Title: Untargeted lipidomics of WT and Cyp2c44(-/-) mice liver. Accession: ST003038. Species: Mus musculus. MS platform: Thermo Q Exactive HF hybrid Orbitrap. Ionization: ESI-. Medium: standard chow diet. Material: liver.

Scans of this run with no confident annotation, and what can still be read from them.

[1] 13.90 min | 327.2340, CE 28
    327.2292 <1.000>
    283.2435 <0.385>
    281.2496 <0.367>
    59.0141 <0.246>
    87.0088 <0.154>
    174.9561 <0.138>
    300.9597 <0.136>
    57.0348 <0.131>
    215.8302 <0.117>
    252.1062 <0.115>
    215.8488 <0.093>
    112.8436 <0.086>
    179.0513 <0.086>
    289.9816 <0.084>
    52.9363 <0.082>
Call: Losses from the precursor: CO2 to 283.2435. Low-mass fragments fit 87.0088 C3H3O3-, 59.0141 C2H3O2-, 57.0348 C3H5O-.

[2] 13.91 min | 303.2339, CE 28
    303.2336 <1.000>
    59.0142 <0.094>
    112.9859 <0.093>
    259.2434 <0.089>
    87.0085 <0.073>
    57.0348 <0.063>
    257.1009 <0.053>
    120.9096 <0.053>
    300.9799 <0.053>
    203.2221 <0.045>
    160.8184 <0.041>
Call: Ion formula probably C20H31O2-. A better scan would help confirm this. The spectrum may be mixed.

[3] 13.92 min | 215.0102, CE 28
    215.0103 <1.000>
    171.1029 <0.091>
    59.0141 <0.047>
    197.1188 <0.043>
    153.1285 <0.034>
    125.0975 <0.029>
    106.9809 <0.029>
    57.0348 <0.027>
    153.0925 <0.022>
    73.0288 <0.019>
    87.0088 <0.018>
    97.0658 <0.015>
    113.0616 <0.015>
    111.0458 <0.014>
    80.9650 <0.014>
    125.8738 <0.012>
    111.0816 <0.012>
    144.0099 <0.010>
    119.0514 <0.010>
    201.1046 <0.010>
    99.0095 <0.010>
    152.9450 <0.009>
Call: Ion formula probably C10H3N2O4-. This spectrum alone may not be enough to confirm it. The spectrum may be mixed.

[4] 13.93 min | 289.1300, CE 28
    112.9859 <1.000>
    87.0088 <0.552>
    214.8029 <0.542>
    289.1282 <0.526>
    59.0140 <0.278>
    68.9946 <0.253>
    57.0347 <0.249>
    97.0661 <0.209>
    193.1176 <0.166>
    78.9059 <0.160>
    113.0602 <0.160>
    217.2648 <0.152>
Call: Ion formula probably C13H21O7-. Another ion of the same compound would help confirm this. Some main peaks are unassigned, so the spectrum may be mixed.

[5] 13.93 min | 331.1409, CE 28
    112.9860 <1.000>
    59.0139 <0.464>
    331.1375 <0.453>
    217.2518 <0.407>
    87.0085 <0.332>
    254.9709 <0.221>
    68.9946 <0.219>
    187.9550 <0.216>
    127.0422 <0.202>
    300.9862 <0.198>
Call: Low-mass fragments fit 87.0085 C3H3O3-, 59.0139 C2H3O2-. The spectrum may be mixed.

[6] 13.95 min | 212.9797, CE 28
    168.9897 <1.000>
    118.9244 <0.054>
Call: [M-H]- of C4HF7O2; best candidate, uncertain: PFBA, O=C(O)C(F)(F)C(F)(F)C(F)(F)F. Class: Alkyl halides.
Chance of each structure for C4HF7O2 [M-H]-: 58% PFBA, O=C(O)C(F)(F)C(F)(F)C(F)(F)F; 42% other
Peak assignments: 168.9897 = C3F7- (CO2 lost)

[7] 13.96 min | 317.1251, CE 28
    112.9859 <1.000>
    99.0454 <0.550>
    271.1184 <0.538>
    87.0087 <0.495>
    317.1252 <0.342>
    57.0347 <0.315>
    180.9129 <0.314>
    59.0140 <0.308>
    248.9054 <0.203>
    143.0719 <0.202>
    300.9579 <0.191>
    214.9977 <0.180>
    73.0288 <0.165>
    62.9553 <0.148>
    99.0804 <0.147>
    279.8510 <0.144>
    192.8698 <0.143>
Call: Ion formula probably C14H21O8-. Another ion of the same compound would help confirm this. The spectrum may be mixed.
Peak assignments: 317.1252 = C14H21O8- (precursor); 271.1184 = C13H19O6- (CH2O2 lost); 143.0719 = C7H11O3- (C7H10O5 lost); 99.0454 = C5H7O2-; 87.0087 = C3H3O3-; 73.0288 = C3H5O2-; 59.0140 = C2H3O2-; 57.0347 = C3H5O-

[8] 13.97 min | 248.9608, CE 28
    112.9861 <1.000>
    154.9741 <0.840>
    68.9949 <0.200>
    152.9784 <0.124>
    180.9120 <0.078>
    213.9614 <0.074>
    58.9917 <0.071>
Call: Reads as inorganic or metal-containing ion.

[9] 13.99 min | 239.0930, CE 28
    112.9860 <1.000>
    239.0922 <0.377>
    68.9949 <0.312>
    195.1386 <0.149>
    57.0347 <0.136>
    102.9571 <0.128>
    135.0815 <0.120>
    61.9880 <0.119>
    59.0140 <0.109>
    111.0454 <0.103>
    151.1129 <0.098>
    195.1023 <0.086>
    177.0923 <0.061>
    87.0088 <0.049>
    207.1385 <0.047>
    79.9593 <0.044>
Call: The ion is C12H15O5-. Another ion of the same compound would help confirm this. Some main peaks are unassigned, so the spectrum may be mixed. The spectrum may be mixed.

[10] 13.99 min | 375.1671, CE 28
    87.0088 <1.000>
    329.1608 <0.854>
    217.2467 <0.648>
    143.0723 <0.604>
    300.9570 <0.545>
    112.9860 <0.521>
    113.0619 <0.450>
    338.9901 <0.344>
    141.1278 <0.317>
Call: Ion formula probably C17H27O9-. A better scan would help confirm this. The spectrum may be mixed.
Peak assignments: 329.1608 = C16H25O7- (CH2O2 lost); 143.0723 = C7H11O3-; 141.1278 = C9H17O-; 113.0619 = C6H9O2-; 87.0088 = C3H3O3-

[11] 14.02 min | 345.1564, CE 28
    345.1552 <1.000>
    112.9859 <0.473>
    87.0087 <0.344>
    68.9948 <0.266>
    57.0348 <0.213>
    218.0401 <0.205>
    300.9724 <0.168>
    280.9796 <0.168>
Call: Ion formula probably C16H25O8-. A better scan would help confirm this.

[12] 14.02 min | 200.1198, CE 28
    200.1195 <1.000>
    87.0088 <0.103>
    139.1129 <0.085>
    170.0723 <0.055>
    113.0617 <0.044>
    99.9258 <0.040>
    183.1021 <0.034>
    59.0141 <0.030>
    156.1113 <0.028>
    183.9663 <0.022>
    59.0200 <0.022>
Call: Low-mass fragments fit 170.0723 C10H8N3-, 139.1129 C9H15O-.

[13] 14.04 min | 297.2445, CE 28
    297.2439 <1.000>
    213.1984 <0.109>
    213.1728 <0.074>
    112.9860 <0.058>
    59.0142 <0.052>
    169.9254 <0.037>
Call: Ion formula probably C18H33O3-. A better scan would help confirm this. The spectrum may be mixed.

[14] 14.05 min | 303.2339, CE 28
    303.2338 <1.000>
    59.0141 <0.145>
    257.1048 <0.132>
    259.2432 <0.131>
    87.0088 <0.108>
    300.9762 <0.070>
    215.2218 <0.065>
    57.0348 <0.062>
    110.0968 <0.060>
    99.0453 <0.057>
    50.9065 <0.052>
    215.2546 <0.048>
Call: The ion is C20H31O2-. A better scan would help confirm this. The spectrum may be mixed.

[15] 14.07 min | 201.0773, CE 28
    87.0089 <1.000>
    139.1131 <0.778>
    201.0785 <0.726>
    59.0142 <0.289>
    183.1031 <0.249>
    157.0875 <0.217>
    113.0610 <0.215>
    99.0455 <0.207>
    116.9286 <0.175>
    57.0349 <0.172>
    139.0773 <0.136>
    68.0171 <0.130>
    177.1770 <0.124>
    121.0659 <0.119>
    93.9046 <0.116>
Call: Ion formula probably C9H13O5-. A better scan would help confirm this. The spectrum may be mixed.
Peak assignments: 201.0785 = C9H13O5- (precursor); 157.0875 = C8H13O3- (CO2 lost); 139.0773 = C8H11O2- (CH2O3 lost); 121.0659 = C8H9O- (CH4O4 lost); 113.0610 = C6H9O2- (C3H4O3 lost); 99.0455 = C5H7O2- (C4H6O3 lost); 87.0089 = C3H3O3- (C6H10O2 lost); 59.0142 = C2H3O2- (C7H10O3 lost); 57.0349 = C3H5O- (C6H8O4 lost)

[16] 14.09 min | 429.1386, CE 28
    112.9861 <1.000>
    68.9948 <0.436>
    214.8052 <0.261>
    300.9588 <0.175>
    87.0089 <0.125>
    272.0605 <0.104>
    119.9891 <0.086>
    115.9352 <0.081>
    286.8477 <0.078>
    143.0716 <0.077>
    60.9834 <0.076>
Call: Low-mass fragments fit 143.0716 C7H11O3-, 87.0089 C3H3O3-. The spectrum may be mixed.

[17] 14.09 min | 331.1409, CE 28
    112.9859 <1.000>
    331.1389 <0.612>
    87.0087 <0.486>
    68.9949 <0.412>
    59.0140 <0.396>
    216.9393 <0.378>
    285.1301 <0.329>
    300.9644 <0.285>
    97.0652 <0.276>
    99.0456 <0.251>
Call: Ion formula probably C15H23O8-. Another ion of the same compound would help confirm this. The spectrum may be mixed.

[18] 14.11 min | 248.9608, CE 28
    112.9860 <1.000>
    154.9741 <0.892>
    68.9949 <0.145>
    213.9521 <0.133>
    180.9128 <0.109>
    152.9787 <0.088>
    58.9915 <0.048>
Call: Reads as inorganic or metal-containing ion.

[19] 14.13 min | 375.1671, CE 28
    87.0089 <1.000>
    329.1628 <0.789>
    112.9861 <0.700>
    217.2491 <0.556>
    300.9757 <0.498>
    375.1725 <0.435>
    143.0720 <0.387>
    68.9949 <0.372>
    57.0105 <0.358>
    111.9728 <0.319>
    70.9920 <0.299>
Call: Ion formula probably C17H27O9-. A better scan would help confirm this. Some main peaks are unassigned, so the spectrum may be mixed.
